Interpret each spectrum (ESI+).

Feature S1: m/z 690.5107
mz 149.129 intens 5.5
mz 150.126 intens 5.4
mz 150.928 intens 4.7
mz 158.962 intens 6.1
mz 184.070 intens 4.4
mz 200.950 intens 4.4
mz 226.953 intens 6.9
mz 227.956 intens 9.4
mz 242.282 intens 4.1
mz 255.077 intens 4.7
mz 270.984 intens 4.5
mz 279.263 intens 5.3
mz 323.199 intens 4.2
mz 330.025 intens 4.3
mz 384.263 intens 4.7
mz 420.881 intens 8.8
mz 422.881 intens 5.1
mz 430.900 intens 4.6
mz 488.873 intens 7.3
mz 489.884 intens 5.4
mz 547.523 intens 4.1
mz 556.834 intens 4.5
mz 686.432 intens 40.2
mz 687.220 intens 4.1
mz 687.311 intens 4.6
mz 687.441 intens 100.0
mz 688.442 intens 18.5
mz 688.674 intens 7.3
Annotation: Ion formula probably C37H73NO8P+. Some main peaks are unassigned, so the spectrum may be mixed. It comes off at 803 s.

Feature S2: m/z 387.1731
mz 105.071 intens 100.0 "C8H9+"
mz 106.071 intens 8.7
mz 119.052 intens 8.8 "C5H11OS+"
mz 120.089 intens 9.1
mz 121.065 intens 15.1 "C8H9O+"
mz 122.068 intens 9.4
mz 147.067 intens 14.4
mz 148.949 intens 7.4
mz 149.068 intens 8.5
mz 162.971 intens 7.6
mz 195.122 intens 7.6 "C12H19S+ (C9H8N2O3 lost)"
mz 217.112 intens 7.4
mz 223.106 intens 9.4 "C11H15N2O3+ (C10H12S lost)"
mz 240.844 intens 10.0
mz 259.938 intens 8.1
mz 267.123 intens 7.3 "C18H19S+ (C3H8N2O3 lost)"
mz 270.932 intens 9.6
mz 281.099 intens 8.1 "C18H17OS+ (C3H10N2O2 lost)"
mz 296.949 intens 7.8
mz 303.928 intens 9.1
mz 310.997 intens 9.0
mz 318.831 intens 11.2
mz 321.852 intens 7.0
mz 324.005 intens 7.8
mz 325.091 intens 7.8
mz 335.041 intens 7.4
mz 347.182 intens 9.4
mz 369.715 intens 7.4
Annotation: Likely formula C21H26N2O3S ([M+H]+, ion C21H27N2O3S+). This scan alone may not settle the call. It comes off at 434 s.

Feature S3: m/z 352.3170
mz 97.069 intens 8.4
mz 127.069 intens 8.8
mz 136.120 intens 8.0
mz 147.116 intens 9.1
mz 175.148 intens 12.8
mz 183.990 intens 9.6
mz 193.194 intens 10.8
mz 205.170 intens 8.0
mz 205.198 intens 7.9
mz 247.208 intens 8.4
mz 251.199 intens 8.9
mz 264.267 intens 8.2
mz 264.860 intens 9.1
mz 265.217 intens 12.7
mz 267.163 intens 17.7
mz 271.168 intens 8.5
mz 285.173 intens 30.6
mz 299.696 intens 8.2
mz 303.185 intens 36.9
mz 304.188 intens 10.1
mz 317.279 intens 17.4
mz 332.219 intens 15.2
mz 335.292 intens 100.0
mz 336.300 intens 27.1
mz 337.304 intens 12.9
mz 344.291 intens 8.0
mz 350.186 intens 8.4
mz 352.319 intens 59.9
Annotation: Neutral losses: H2O + NH3 to 317.279. It comes off at 673 s.

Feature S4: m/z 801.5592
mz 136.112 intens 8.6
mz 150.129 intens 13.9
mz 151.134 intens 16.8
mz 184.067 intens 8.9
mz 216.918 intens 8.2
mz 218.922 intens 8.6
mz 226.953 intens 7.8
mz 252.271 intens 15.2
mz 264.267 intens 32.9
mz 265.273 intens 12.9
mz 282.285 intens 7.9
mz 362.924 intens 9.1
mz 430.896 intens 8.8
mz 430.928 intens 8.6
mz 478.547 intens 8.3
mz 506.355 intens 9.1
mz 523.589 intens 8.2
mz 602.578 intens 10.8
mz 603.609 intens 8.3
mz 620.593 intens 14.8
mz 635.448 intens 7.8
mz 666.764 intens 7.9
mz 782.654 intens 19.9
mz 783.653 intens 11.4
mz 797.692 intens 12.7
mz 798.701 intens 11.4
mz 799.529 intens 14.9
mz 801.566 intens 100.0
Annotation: Fragments with one fitting formula: 150.129 C10H16N+. It comes off at 836 s.

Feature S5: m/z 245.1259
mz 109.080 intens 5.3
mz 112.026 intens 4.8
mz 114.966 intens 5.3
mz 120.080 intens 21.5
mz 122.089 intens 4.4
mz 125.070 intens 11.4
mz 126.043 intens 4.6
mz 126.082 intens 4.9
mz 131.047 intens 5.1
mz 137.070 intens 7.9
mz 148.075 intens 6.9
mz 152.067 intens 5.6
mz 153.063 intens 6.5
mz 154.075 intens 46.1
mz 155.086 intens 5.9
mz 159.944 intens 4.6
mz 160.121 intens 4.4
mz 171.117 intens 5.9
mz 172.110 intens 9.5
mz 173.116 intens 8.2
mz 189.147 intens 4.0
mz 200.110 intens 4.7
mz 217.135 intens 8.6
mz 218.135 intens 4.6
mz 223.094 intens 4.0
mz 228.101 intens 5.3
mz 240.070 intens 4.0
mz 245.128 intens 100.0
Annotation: Ranked ion formulas (unconfirmed): C9H17N4O4+ (66% of fragment height). Top candidate: [M+H]+ of C9H16N4O4. Under C9H17N4O4+: fragments: 152.067 C3H10N3O4+, 137.070 C7H9N2O+, 125.070 C6H9N2O+, 120.080 C8H10N+. It comes off at 216 s.

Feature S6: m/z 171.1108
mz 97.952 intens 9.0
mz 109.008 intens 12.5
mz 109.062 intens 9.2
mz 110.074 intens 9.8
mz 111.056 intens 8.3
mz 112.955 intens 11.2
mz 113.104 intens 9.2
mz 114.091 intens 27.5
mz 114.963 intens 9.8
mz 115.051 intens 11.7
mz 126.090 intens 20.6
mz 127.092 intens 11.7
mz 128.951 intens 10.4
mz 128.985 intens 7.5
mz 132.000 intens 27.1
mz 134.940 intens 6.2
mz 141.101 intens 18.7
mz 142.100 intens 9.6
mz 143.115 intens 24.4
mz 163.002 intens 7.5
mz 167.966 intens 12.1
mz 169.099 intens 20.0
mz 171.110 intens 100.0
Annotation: Neutral losses: CO to 143.115. Fragments with one fitting formula: 111.056 C5H7N2O+. It comes off at 81 s.

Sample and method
Organism: Streptococcus mitis
Mass spectrometer: maXis
Material: biofilm extract
Title: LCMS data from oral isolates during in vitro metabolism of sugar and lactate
